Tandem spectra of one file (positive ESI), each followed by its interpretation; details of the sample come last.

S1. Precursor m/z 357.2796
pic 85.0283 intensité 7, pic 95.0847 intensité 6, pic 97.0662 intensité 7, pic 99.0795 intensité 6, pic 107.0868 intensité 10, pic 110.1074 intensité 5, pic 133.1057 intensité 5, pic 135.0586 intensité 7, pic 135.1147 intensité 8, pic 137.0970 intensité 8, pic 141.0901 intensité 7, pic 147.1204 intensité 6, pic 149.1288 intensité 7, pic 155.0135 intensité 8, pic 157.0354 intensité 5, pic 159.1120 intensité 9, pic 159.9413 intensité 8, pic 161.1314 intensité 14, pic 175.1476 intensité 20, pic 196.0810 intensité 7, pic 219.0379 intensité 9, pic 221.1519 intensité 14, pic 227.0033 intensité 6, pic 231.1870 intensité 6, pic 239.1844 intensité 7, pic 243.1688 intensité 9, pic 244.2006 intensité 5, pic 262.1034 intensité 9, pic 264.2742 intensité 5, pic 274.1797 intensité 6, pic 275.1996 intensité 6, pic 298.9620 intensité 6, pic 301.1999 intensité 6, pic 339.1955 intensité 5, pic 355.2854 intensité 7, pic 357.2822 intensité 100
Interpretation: Tentative composition C24H37O2+. It comes off at 6.3 min.

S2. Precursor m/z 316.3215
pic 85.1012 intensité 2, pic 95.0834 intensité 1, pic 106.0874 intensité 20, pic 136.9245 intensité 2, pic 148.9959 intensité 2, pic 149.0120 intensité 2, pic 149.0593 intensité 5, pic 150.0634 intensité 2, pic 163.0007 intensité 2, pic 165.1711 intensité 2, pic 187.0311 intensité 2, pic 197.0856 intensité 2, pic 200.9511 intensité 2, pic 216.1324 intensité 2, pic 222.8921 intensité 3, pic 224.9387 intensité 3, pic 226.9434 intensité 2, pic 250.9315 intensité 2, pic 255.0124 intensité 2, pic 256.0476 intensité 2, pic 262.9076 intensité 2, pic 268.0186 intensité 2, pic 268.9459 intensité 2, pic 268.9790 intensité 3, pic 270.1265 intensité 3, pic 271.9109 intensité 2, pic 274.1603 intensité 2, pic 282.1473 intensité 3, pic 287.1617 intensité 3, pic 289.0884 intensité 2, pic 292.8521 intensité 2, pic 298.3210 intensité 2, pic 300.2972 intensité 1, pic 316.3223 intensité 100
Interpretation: Tentative composition C19H42NO2+. It comes off at 6.3 min.

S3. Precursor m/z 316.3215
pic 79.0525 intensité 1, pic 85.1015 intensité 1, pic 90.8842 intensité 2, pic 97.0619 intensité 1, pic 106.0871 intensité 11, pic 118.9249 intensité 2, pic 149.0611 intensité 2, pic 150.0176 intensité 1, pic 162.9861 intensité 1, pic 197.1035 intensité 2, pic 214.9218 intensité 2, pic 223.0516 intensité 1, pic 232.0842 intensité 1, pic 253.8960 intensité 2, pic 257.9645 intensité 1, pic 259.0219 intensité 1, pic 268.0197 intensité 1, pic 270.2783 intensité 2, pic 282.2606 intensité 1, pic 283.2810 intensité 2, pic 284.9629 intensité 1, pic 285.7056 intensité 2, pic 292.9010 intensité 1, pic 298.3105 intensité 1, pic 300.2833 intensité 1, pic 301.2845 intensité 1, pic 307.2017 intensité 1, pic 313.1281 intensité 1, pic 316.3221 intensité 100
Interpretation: Tentative composition C19H42NO2+. It comes off at 6.3 min.

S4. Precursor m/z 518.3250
pic 86.0961 intensité 4, pic 106.0509 intensité 4 C3H8NO3+, pic 124.9998 intensité 9 C2H6O4P+, pic 184.0424 intensité 4, pic 184.0739 intensité 100 C5H15NO4P+, pic 185.0769 intensité 6, pic 260.0522 intensité 3, pic 335.2591 intensité 9 C21H35O3+, pic 518.3268 intensité 47 C26H49NO7P+ precursor
Interpretation: Likely the lipid LPC 18:3 (C26H48NO7P, [M+H]+). It comes off at 6.4 min.

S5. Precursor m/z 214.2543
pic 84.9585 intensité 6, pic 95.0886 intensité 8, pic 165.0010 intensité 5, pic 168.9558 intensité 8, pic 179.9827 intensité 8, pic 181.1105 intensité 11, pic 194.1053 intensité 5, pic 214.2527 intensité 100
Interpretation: Tentative composition C14H32N+. A better scan would help confirm this. It comes off at 6.4 min.

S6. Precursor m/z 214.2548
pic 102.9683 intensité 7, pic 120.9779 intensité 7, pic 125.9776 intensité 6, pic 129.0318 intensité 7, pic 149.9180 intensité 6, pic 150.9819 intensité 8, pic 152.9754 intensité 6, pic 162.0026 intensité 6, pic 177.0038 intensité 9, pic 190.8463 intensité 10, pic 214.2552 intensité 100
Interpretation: Tentative composition C14H32N+. A better scan would help confirm this. It comes off at 6.4 min.

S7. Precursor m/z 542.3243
pic 86.0953 intensité 4, pic 106.0559 intensité 4, pic 125.0022 intensité 6, pic 157.1019 intensité 4 C12H13+, pic 184.0743 intensité 100 C5H15NO4P+, pic 185.0767 intensité 4, pic 359.2565 intensité 11, pic 498.4951 intensité 3, pic 507.5077 intensité 5, pic 524.3148 intensité 4, pic 542.3256 intensité 56 C28H49NO7P+ precursor
Interpretation: Tentatively the lipid LPC 20:5 (C28H48NO7P, [M+H]+). A better scan would help confirm this. It comes off at 6.4 min.

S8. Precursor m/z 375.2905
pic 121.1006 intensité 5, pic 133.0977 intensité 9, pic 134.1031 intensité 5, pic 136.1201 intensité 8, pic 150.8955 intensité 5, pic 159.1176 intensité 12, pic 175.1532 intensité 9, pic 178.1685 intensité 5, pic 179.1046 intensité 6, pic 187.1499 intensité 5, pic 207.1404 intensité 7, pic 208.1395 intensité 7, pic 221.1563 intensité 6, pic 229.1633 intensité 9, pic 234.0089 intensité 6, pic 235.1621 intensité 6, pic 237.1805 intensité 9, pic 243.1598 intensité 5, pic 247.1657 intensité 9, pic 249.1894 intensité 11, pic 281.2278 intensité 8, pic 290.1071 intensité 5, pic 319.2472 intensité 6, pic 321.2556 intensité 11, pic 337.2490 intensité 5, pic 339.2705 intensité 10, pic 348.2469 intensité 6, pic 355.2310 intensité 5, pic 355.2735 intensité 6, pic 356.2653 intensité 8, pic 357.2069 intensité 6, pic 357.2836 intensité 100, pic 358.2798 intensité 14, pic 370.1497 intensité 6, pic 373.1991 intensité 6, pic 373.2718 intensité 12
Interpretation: The ion is C24H39O3+. It comes off at 6.4 min.

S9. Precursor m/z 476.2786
pic 91.0583 intensité 4, pic 119.0832 intensité 4, pic 133.1010 intensité 4 C10H13+, pic 136.9347 intensité 3, pic 147.1158 intensité 3, pic 175.1531 intensité 7, pic 184.0770 intensité 5 C12H10NO+, pic 214.0145 intensité 3, pic 233.8885 intensité 3, pic 241.0267 intensité 3 C10H10O5P+, pic 252.1848 intensité 3, pic 261.2213 intensité 5 C18H29O+, pic 304.2580 intensité 4, pic 305.2698 intensité 4 C17H37O4+, pic 319.1702 intensité 3, pic 320.9527 intensité 3, pic 335.2011 intensité 3 C16H32O5P+, pic 335.2574 intensité 33 C21H35O3+, pic 336.2281 intensité 4, pic 336.2598 intensité 11, pic 344.0353 intensité 3, pic 350.9724 intensité 3, pic 357.2432 intensité 3, pic 357.2867 intensité 3, pic 381.7306 intensité 3, pic 397.3404 intensité 3, pic 415.2322 intensité 4, pic 419.1194 intensité 3, pic 431.2244 intensité 6, pic 458.2661 intensité 16 C23H41NO6P+, pic 466.7805 intensité 3, pic 473.3322 intensité 5, pic 473.3793 intensité 5, pic 474.2609 intensité 6, pic 474.2973 intensité 3, pic 476.2809 intensité 100 C23H43NO7P+ precursor
Interpretation: Tentative composition C23H43NO7P+. Likely class: Glycerophospholipids. It comes off at 6.4 min.

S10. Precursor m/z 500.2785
pic 81.0704 intensité 6 C6H9+, pic 99.9903 intensité 4, pic 106.0491 intensité 7, pic 115.0555 intensité 6 C9H7+, pic 116.0591 intensité 5, pic 117.0668 intensité 7, pic 129.0559 intensité 5 C6H9O3+, pic 131.0853 intensité 5 C10H11+, pic 147.1127 intensité 7, pic 148.1220 intensité 6, pic 172.1259 intensité 6, pic 183.1084 intensité 6, pic 185.0699 intensité 8 C8H11NO4+•, pic 201.1639 intensité 9 C15H21+, pic 225.9862 intensité 6, pic 228.8730 intensité 5, pic 261.0828 intensité 5, pic 312.2653 intensité 13, pic 328.2597 intensité 7, pic 333.1216 intensité 4, pic 341.2280 intensité 4, pic 353.2052 intensité 5, pic 359.2583 intensité 51 C23H35O3+, pic 360.2579 intensité 14, pic 367.0212 intensité 5, pic 392.2401 intensité 5, pic 401.3517 intensité 6, pic 401.6815 intensité 5, pic 423.0603 intensité 5, pic 455.2102 intensité 10, pic 473.5222 intensité 5, pic 482.2695 intensité 27 C25H41NO6P+, pic 497.3022 intensité 8, pic 497.3554 intensité 6, pic 498.2584 intensité 9, pic 500.2782 intensité 100 C25H43NO7P+ precursor
Interpretation: Tentatively the lipid LPE 20:5 (C25H42NO7P, [M+H]+). It comes off at 6.5 min.

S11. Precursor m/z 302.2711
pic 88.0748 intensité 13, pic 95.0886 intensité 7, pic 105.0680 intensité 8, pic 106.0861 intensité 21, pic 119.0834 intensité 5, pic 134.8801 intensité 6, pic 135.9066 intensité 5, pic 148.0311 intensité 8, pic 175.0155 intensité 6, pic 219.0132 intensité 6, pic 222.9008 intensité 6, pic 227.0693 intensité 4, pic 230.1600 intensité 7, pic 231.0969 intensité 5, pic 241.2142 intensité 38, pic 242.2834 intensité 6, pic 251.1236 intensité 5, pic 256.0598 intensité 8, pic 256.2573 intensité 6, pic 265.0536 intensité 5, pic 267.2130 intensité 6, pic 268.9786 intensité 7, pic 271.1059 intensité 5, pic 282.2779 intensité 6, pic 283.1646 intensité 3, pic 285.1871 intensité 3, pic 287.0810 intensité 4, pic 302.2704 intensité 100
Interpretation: Tentative composition C17H36NO3+. A better scan would help confirm this. It comes off at 6.5 min.

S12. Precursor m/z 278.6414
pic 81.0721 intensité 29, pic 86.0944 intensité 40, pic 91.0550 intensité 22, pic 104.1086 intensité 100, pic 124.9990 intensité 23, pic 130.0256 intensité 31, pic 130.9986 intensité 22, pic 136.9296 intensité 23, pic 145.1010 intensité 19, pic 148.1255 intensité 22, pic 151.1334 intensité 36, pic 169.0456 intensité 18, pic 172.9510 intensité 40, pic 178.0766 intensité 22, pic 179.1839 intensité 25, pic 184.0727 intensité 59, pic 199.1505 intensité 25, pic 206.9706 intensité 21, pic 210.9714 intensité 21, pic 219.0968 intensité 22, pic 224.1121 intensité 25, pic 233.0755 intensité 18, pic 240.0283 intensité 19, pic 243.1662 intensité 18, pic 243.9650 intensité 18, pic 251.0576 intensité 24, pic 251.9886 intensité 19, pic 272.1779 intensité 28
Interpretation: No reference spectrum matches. No formula scored well. It comes off at 6.5 min.

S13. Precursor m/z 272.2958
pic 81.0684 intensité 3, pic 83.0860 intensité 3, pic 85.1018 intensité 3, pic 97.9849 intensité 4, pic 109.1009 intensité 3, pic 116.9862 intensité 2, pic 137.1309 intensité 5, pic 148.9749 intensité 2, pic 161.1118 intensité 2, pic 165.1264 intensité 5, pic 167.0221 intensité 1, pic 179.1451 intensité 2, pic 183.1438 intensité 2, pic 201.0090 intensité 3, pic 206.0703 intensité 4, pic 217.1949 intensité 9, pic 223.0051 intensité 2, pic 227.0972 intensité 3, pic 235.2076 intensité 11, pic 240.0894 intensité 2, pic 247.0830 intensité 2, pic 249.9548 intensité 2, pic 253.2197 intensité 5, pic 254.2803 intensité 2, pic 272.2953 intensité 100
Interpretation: Tentative composition C17H38NO+. Possibly formed in the source. It comes off at 6.6 min.

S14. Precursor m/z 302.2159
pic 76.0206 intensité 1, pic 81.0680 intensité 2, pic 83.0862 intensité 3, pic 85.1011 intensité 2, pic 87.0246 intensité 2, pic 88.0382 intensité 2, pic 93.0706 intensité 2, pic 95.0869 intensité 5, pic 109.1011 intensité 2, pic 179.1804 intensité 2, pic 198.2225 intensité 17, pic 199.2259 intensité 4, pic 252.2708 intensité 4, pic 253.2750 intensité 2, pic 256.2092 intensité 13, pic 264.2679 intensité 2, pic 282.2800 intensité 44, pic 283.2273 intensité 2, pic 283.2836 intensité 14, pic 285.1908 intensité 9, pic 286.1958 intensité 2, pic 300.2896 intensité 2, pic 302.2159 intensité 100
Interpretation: Tentative composition C16H32NO2S+. It comes off at 6.6 min.

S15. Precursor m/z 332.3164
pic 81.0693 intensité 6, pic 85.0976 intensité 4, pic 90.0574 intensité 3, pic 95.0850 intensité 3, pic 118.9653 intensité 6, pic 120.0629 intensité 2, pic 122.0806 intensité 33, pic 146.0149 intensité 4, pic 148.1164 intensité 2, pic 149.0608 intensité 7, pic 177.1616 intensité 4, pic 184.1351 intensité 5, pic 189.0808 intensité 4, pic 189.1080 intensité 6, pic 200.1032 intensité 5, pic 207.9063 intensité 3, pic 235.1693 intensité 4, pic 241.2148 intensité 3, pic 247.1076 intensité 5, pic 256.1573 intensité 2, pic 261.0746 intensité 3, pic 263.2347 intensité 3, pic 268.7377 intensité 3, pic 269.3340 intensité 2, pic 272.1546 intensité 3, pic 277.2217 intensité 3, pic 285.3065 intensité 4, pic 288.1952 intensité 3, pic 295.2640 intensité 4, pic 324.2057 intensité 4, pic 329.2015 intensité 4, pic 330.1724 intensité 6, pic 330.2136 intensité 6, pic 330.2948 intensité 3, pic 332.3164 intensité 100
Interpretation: Tentative composition C19H42NO3+. It comes off at 6.7 min.

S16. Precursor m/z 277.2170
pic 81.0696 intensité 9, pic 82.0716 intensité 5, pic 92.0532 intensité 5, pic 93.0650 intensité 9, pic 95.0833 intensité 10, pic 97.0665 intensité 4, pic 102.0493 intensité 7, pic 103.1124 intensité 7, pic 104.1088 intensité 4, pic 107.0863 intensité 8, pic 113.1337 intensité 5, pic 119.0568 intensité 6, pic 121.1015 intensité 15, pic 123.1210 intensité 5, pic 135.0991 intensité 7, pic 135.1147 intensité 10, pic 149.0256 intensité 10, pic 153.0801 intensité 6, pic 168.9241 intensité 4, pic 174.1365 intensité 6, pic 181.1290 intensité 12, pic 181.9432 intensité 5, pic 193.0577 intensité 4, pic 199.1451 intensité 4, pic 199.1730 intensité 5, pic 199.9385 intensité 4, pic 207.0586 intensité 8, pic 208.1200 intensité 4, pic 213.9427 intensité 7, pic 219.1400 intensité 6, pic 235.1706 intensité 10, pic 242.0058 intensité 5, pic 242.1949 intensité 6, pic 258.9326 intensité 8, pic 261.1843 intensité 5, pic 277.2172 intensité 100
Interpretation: Tentative composition C18H29O2+. It comes off at 6.7 min.

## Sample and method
Organism or sample type: Mus musculus
Instrument: maXis
Sample metadata: treatment: poly I:C, Streptococcus; material: small intestine
Title: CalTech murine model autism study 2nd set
